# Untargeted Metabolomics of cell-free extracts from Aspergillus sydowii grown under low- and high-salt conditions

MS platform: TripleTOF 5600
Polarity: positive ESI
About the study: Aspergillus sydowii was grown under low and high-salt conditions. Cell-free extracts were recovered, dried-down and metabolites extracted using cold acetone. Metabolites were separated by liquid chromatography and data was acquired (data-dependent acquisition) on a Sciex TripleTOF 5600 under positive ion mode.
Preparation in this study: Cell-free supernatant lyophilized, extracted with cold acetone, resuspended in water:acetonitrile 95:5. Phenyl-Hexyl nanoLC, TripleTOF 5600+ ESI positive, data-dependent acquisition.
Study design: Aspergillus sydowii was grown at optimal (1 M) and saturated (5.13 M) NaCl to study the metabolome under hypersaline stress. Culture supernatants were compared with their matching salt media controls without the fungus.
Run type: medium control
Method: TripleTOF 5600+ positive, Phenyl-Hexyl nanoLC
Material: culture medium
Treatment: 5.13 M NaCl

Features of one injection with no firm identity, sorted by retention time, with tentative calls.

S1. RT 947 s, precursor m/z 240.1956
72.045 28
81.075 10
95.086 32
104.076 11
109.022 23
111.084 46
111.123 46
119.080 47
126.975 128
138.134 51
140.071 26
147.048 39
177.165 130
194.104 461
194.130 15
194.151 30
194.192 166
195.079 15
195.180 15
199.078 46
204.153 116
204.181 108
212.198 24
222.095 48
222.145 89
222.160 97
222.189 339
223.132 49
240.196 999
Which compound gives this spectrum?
Ion formula probably C14H26NO2+.

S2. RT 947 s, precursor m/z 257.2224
177.162 27
194.189 63
212.207 25
222.183 212
240.197 999 C14H26NO2+ (loss of NH3)
257.221 469 C14H29N2O2+ precursor
Identity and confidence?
Ion formula probably C14H29N2O2+. This ion alone may not settle the call. Estimated probability 0.89.

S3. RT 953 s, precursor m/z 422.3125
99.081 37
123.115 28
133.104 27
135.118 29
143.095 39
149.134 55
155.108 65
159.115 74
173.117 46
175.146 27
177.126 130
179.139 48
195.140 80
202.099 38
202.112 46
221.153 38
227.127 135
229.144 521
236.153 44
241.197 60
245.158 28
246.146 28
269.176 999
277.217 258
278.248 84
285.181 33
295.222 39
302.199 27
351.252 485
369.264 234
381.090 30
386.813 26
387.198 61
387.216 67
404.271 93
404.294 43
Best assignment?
Fragments with one fitting formula: 149.134 C11H17+. Formula: undetermined. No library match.

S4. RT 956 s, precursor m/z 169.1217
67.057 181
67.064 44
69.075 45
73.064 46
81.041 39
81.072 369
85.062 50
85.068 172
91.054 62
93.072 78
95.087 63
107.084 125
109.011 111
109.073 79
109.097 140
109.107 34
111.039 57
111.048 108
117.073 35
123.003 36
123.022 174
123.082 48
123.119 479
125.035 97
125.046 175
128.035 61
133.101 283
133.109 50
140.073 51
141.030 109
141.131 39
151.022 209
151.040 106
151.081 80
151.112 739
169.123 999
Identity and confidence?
C10H17O2+; most likely C10H16O2 as [M+H]+. No structure assigned.

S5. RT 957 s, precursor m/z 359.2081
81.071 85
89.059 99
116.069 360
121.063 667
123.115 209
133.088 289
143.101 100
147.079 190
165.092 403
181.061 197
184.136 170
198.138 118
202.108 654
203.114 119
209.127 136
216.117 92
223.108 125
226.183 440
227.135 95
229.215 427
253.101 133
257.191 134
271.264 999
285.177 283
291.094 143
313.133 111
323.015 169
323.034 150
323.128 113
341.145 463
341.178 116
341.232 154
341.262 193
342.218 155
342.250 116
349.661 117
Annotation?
Fragments with one fitting formula: 89.059 C4H9O2+, 81.071 C6H9+. Formula: undetermined. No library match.

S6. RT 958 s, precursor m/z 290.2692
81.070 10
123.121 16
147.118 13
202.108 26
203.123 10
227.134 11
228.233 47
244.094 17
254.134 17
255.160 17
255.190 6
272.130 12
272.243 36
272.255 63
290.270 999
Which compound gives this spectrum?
Fragments with one fitting formula: 81.070 C6H9+. Formula: undetermined. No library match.

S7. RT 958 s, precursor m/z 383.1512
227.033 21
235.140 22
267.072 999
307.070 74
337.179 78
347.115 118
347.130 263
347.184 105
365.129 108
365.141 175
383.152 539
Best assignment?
Mass differences fit H2O to 365.141, 2 H2O to 347.130. Formula: undetermined. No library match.

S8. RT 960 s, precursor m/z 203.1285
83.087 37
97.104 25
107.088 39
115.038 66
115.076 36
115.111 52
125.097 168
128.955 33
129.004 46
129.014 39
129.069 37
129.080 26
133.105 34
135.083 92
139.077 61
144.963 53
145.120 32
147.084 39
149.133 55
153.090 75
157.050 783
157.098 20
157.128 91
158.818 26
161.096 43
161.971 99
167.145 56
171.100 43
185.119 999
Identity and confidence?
Mass differences fit H2O to 185.119. Fragments with one fitting formula: 149.133 C11H17+, 125.097 C8H13O+. Formula: undetermined. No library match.

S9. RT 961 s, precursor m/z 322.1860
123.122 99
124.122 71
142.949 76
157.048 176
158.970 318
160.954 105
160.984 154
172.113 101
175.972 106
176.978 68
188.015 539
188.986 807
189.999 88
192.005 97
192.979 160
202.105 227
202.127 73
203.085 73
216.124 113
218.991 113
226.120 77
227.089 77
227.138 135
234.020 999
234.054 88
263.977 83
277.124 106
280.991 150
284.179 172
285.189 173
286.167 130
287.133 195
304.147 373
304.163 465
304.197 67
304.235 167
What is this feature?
Mass differences fit 2 H2O to 286.167. Fragments with one fitting formula: 172.113 C12H14N+. Formula: undetermined. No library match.

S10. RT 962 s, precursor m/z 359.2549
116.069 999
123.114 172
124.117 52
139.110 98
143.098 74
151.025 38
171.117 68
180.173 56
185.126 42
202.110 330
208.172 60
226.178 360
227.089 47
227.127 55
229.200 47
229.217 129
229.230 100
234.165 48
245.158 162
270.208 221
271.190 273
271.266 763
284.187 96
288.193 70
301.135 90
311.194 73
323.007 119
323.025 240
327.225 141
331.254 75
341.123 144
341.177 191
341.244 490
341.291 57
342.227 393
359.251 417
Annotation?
Ion formula probably C18H35N2O5+.

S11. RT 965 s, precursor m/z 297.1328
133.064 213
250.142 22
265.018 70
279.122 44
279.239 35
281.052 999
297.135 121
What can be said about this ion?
Reads as siloxane background ion. Estimated probability 0.95.

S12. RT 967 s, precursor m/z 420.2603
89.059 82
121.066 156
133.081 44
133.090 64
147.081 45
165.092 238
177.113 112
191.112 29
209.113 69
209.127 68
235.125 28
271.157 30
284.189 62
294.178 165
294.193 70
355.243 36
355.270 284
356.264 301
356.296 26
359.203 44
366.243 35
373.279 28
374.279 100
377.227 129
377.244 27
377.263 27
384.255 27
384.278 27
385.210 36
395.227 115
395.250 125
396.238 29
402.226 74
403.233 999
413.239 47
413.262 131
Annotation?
Mass differences fit NH3 to 403.233. Fragments with one fitting formula: 121.066 C8H9O+, 89.059 C4H9O2+. Formula: undetermined. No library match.

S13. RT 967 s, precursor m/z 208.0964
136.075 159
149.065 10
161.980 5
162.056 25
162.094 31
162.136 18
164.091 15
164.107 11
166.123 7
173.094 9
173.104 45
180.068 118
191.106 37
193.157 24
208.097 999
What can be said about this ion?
C11H14NO3+; most likely C11H13NO3 as [M+H]+. No structure assigned.

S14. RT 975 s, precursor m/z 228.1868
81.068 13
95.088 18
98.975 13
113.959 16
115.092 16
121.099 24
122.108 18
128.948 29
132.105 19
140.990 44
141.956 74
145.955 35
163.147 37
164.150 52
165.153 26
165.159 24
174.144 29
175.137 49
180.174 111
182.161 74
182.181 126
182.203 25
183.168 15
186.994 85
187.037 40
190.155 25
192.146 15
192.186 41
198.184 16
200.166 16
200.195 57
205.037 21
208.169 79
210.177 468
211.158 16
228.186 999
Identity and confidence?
Ion formula probably C13H24NO2+. What was isolated is the M+2 isotope of that ion.

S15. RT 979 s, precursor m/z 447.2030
129.054 43 C6H9O3+
133.074 22
147.066 31
149.060 999 C9H9O2+
270.132 26
295.120 85 C15H19O6+
313.130 156 C15H21O7+
326.980 26
341.019 113
342.019 55
343.017 577
429.080 32
429.270 32
431.089 134
Which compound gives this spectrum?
Ion formula probably C24H31O8+. Estimated probability 0.72.
Possible structures for C24H30O8 [M+H]+ (probability): O=C(OCCOCCOCCOCCOCCOC(=O)c1ccccc1)c1ccccc1, p=29%; none of these, p=71%
